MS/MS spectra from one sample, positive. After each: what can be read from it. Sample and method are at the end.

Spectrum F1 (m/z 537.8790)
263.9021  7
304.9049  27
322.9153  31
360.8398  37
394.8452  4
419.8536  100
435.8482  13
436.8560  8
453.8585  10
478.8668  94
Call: Reads as inorganic or metal-containing ion. Confidence 0.80. Elutes at 30.7 min.

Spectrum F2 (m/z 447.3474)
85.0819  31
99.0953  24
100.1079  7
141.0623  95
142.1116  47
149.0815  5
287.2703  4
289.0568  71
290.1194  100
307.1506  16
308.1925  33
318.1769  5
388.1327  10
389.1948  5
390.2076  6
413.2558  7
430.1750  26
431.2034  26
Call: Best ion formula, uncertain: C28H47O4+. A better scan would help confirm this. Much of the strong signal is not assigned to this ion. Elutes at 30.8 min.

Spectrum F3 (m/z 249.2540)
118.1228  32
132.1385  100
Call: Fragments with one fitting formula: 132.1385 C7H18NO+, 118.1228 C6H16NO+. Elutes at 30.8 min.

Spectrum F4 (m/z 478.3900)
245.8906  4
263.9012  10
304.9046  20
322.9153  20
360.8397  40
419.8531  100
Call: Best ion formula, uncertain: C29H52NO4+. A better scan would help confirm this. Much of the strong signal is not assigned to this ion. Elutes at 30.8 min.

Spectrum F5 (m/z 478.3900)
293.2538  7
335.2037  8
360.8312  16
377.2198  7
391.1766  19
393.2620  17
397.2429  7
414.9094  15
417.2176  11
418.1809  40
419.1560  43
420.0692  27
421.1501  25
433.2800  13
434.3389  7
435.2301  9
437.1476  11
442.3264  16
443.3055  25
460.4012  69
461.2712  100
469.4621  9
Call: Best ion formula, uncertain: C29H52NO4+. A better scan would help confirm this. Elutes at 30.8 min.

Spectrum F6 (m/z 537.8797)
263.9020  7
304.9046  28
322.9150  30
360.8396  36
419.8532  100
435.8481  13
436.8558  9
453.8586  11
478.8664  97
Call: Reads as inorganic or metal-containing ion. Confidence 0.80. Elutes at 30.9 min.

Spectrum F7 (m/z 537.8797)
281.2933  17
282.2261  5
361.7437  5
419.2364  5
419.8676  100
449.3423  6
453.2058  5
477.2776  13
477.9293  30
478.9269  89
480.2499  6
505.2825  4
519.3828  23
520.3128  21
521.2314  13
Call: Reads as inorganic or metal-containing ion. A better scan would help confirm this. Confidence 0.78. Elutes at 30.9 min.

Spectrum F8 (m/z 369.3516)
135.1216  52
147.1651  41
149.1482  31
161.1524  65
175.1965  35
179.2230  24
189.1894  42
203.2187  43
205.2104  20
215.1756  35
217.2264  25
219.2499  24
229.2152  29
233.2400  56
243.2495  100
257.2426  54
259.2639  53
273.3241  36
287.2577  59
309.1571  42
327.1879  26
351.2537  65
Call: Ion formula C27H45+; adduct and structure open. A better scan would help confirm this. Elutes at 30.9 min.

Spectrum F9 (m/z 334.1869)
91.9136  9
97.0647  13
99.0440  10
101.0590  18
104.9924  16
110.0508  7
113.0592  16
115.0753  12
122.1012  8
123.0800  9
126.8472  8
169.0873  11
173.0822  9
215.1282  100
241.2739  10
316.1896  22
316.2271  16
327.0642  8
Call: Fragments with one fitting formula: 173.0822 C9H9N4+, 115.0753 C6H11O2+, 99.0440 C5H7O2+, 97.0647 C6H9O+. Ranked ion formulas (unconfirmed): C15H28NO7+ (40% of fragment height). Elutes at 30.9 min.

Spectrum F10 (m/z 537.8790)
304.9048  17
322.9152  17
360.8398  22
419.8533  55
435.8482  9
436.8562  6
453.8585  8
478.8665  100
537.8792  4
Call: Reads as inorganic or metal-containing ion. Confidence 0.80. Elutes at 31.0 min.

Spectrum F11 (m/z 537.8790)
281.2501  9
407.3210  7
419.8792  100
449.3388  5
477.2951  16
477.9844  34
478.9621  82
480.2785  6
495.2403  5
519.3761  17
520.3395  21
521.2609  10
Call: Reads as inorganic or metal-containing ion. A better scan would help confirm this. Confidence 0.78. Elutes at 31.0 min.

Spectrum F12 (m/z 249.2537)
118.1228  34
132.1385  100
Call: Fragments with one fitting formula: 132.1385 C7H18NO+, 118.1228 C6H16NO+. Elutes at 31.0 min.

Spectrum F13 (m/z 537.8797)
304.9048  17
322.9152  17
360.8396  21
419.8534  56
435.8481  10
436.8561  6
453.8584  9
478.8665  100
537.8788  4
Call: Reads as inorganic or metal-containing ion. Confidence 0.80. Elutes at 31.2 min.

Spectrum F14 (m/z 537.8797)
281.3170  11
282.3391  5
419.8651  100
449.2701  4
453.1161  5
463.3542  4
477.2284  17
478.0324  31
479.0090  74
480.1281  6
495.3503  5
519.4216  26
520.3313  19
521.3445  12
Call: Reads as inorganic or metal-containing ion. A better scan would help confirm this. Confidence 0.78. Elutes at 31.2 min.

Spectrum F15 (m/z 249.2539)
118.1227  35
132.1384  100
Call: Fragments with one fitting formula: 132.1384 C7H18NO+, 118.1227 C6H16NO+. Elutes at 31.2 min.

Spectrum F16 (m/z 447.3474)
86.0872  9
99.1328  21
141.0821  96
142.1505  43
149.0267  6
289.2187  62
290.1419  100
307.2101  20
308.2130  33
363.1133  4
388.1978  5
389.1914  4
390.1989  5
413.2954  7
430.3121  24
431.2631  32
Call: Best ion formula, uncertain: C28H47O4+. A better scan would help confirm this. Much of the strong signal is not assigned to this ion. Elutes at 31.2 min.

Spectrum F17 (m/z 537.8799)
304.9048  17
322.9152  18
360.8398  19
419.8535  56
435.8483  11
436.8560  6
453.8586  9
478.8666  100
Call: Reads as inorganic or metal-containing ion. Confidence 0.80. Elutes at 31.3 min.

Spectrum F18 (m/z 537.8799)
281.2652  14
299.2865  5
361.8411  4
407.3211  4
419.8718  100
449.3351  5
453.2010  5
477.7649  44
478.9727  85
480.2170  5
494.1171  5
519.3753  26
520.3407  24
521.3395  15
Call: Reads as inorganic or metal-containing ion. Confidence 0.80. Elutes at 31.3 min.

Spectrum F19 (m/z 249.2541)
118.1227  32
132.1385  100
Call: Fragments with one fitting formula: 132.1385 C7H18NO+, 118.1227 C6H16NO+. Elutes at 31.3 min.

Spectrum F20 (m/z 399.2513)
98.9839  8 = H4O4P+
101.0959  14 = C6H13O+ from *CCOCCCC
124.9999  5 = C2H6O4P+
143.0104  20 = C2H8O5P+
195.0988  4
199.0731  100 = C6H16O5P+
213.0548  30
267.1207  6
296.2948  7
299.1621  24 = C12H28O6P+ from *OP(=O)(OCCOCCCC)OCCOCCCC
353.3205  6
381.3162  9
Call: Likely Tri(butoxyethyl)phosphate, CCCCOCCOP(=O)(OCCOCCCC)OCCOCCCC (C18H39O7P, [M+H]+). Likely class: Organic phosphoric acids and derivatives. Confidence 0.89. Elutes at 31.4 min.
Chance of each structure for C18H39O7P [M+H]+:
Tri(butoxyethyl)phosphate, CCCCOCCOP(=O)(OCCOCCCC)OCCOCCCC: 89%
none of these: 11%

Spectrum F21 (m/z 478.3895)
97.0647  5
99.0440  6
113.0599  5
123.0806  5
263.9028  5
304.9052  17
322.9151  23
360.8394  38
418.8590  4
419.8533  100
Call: Best ion formula, uncertain: C29H52NO4+. A better scan would help confirm this. Much of the strong signal is not assigned to this ion. Elutes at 31.4 min.

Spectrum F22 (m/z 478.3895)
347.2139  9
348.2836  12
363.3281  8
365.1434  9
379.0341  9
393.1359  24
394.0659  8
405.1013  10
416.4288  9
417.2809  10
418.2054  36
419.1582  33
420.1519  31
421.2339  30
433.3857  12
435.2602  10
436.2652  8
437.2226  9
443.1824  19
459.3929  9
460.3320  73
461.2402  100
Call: Best ion formula, uncertain: C29H52NO4+. Elutes at 31.4 min.

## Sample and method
Organism or sample type: Homo sapiens
Mass spectrometer: LTQ Velos ETD
Sample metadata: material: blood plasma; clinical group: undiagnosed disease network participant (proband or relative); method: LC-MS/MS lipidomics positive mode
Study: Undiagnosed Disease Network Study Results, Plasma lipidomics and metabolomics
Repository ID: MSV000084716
